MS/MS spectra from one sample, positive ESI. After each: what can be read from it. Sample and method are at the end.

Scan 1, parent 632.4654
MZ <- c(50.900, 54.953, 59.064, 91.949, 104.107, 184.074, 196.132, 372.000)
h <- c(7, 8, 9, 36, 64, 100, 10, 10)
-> Likely formula C34H66NO7P ([M+H]+, ion C34H67NO7P+). Confidence 0.84. Retention 368 s. Collision energy 27.5.
Annotated peaks: 104.107 C5H14NO+; 184.074 C5H15NO4P+; 196.132 C11H18NO2+

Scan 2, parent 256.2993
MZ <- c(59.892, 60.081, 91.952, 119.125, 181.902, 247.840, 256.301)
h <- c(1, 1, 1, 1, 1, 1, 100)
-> Composition C17H38N+; not identified further. Retention 366 s. Collision energy 27.5.

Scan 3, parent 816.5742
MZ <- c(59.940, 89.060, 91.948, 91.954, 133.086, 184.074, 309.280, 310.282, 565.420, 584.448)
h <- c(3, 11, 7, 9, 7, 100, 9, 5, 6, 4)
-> Best ion formula, uncertain: C44H83NO10P+. Another ion of the same compound would help confirm this. Confidence 0.55. Retention 359 s. Collision energy 27.5.
Annotated peaks: 184.074 C5H15NO4P+; 309.280 C20H37O2+; 584.448 C33H63NO5P+

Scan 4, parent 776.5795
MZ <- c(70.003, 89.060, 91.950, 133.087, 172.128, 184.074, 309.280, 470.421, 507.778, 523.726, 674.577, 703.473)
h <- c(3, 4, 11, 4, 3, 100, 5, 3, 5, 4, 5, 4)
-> Best ion formula, uncertain: C42H83NO9P+. Confidence 0.74. Retention 371 s. Collision energy 27.5.
Annotated peaks: 184.074 C5H15NO4P+; 309.280 C20H37O2+; 674.577 C42H76NO5+

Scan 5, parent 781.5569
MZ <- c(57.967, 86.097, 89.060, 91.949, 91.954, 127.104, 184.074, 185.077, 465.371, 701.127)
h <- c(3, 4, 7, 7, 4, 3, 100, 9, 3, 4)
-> Probably PC 36:5, C44H78NO8P, as [M+H]+. The selected precursor is its M+1 isotope peak. Confidence 0.83. Retention 368 s. Collision energy 27.5.

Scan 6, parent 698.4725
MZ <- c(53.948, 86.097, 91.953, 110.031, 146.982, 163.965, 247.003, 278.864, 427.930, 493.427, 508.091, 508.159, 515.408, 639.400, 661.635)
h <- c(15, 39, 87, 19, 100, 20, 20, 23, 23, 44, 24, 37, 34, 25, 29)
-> Composition C36H70NNaO8P+; not identified further. This scan alone may not settle the call. Much of the strong signal is not assigned to this ion. Retention 361 s. Collision energy 27.5.

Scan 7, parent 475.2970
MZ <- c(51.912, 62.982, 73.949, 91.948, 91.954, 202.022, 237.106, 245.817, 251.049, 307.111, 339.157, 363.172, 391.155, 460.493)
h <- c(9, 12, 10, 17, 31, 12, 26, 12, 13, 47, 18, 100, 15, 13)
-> Best ion formula, uncertain: C28H44O4P+. Confidence 0.73. Retention 368 s. Collision energy 27.5.
Annotated peaks: 307.111 C16H20O4P+; 363.172 C20H28O4P+
Candidates for C28H43O4P [M+H]+, with the chance of each: CC(C)(C)CC(C)(C)c1ccc(OP(=O)(O)Oc2ccc(C(C)(C)CC(C)(C)C)cc2)cc1 16%; bis(2,4-ditert-butylphenyl) hydrogen phosphate, CC(C)(C)c1ccc(OP(=O)(O)Oc2ccc(C(C)(C)C)cc2C(C)(C)C)c(C(C)(C)C)c1 15%; not listed 69%

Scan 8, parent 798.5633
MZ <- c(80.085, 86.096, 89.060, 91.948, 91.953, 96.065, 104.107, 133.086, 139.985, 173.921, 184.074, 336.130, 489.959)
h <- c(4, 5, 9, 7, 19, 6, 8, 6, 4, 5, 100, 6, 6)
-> Likely formula C44H80NO9P ([M+H]+, ion C44H81NO9P+). Confidence 0.77. Retention 360 s. Collision energy 27.5.
Annotated peaks: 86.096 C5H12N+; 104.107 C5H14NO+; 184.074 C5H15NO4P+

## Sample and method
MS platform: Thermo Q Exactive Orbitrap
Run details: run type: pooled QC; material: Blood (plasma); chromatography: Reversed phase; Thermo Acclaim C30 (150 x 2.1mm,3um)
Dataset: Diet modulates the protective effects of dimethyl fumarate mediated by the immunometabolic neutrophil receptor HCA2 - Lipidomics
